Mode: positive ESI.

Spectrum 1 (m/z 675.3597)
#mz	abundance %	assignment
81.0338	3
81.0701	2
83.0495	4
83.0857	9	C6H11+
97.1013	37	C7H13+
107.0856	9	C8H11+
109.1013	2
111.0442	100	C6H7O2+
125.0964	50	C8H13O+
135.0811	3
153.0916	10	C9H13O2+
171.1017	7	C9H15O3+
189.1122	45	C9H17O4+
235.1329	3
263.1278	7	C15H19O4+
299.1492	11	C15H23O6+
447.3473	3
469.2442	40	C24H37O9+
481.2788	7	C26H41O8+
487.2554	3
639.3362	13	C33H51O12+
657.3499	2
C33H55O14+; most likely C33H54O14 as [M+H]+. No structure assigned. It comes off at 9.3 min.

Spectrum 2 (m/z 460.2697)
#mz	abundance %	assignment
91.0543	2
107.0856	6	C8H11+
111.0440	1
119.0857	100	C9H11+
129.0547	2
133.0653	1
135.0806	27	C9H11O+
147.0655	2
415.2114	3
Tentative composition C26H38NO6+. Another ion of the same compound would help confirm this. It comes off at 9.4 min.

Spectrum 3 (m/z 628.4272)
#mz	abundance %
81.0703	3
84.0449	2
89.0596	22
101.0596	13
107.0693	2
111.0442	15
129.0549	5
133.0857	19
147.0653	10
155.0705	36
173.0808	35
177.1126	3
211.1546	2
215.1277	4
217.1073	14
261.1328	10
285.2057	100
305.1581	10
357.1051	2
By mass alone: 155.0705 C8H11O3+, 147.0653 C6H11O4+, 133.0857 C6H13O3+, 129.0549 C6H9O3+, 111.0442 C6H7O2+, 101.0596 C5H9O2+, 89.0596 C4H9O2+. Often a marker: 133.0857 (polyethylene glycol unit), 89.0596 (polyethylene glycol unit); isomers are possible. It comes off at 10.1 min.

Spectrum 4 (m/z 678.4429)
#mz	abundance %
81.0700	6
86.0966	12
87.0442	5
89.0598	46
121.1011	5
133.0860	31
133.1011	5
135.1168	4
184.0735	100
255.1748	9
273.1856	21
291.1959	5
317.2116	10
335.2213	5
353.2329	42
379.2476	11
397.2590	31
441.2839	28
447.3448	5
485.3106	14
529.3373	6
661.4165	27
Mass differences fit NH3 to 661.4165. By mass alone: 133.1011 C10H13+, 133.0860 C6H13O3+, 89.0598 C4H9O2+, 87.0442 C4H7O2+, 86.0966 C5H12N+, 81.0700 C6H9+. Often a marker: 133.0860 (polyethylene glycol unit), 89.0598 (polyethylene glycol unit); isomers are possible. It comes off at 10.2 min.

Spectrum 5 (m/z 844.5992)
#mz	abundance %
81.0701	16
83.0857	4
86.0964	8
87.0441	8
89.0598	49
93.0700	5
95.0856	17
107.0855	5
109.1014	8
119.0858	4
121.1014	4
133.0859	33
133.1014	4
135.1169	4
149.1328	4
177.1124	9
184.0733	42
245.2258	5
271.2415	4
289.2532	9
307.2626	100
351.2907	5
By mass alone: 133.0859 C6H13O3+, 109.1014 C8H13+, 107.0855 C8H11+, 95.0856 C7H11+, 89.0598 C4H9O2+, 87.0441 C4H7O2+, 86.0964 C5H12N+, 81.0701 C6H9+. Often a marker: 133.0859 (polyethylene glycol unit), 89.0598 (polyethylene glycol unit); isomers are possible. It comes off at 10.4 min.

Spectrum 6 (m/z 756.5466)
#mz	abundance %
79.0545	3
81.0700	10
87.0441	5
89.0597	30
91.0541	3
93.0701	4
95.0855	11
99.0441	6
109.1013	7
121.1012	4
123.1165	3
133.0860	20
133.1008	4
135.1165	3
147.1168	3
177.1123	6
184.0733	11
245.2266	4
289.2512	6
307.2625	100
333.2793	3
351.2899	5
Tentative formulas, best first: C38H78NO13+, score 0.50. By mass alone: 133.0860 C6H13O3+, 109.1013 C8H13+, 99.0441 C5H7O2+, 95.0855 C7H11+, 89.0597 C4H9O2+, 81.0700 C6H9+. Often a marker: 133.0860 (polyethylene glycol unit), 89.0597 (polyethylene glycol unit); isomers are possible. It comes off at 10.4 min.

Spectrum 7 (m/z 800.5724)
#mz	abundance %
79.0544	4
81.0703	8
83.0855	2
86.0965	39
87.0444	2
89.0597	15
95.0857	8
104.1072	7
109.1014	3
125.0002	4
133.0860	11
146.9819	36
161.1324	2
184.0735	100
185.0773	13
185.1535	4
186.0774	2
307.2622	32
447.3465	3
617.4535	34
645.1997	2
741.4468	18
By mass alone: 133.0860 C6H13O3+, 104.1072 C5H14NO+, 95.0857 C7H11+, 89.0597 C4H9O2+, 86.0965 C5H12N+, 81.0703 C6H9+. It comes off at 10.5 min.

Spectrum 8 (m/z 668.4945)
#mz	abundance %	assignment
79.0545	2
81.0700	9	C6H9+
83.0857	2
87.0443	3
89.0597	16	C4H9O2+
91.0542	2
93.0701	2
95.0856	9	C7H11+
99.0443	4	C5H7O2+
107.0856	3
109.1010	5	C8H13+
119.0860	2
121.1013	4
123.1169	3
133.0860	14	C6H13O3+
133.1013	3
149.1326	1
177.1124	3
245.2263	4
283.2629	2
307.2625	100	C20H35O2+
351.2902	2
C34H70NO11+; most likely C34H66O11 as [M+NH4]+. No structure assigned. It comes off at 10.5 min.
Chance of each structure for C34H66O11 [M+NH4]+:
CCCCCCC(O)CC=CCCCCCCCC(=O)OCCOCCOCCOCCOCCOCCOCCOCCO (in silico): 12%
not listed: 88%

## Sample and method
Source given for the study: environmental samples
Mass spectrometer: Q Exactive
Study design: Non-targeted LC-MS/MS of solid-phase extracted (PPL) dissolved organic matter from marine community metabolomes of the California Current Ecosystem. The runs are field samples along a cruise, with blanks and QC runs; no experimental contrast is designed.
Material: seawater dissolved organic matter
Extract: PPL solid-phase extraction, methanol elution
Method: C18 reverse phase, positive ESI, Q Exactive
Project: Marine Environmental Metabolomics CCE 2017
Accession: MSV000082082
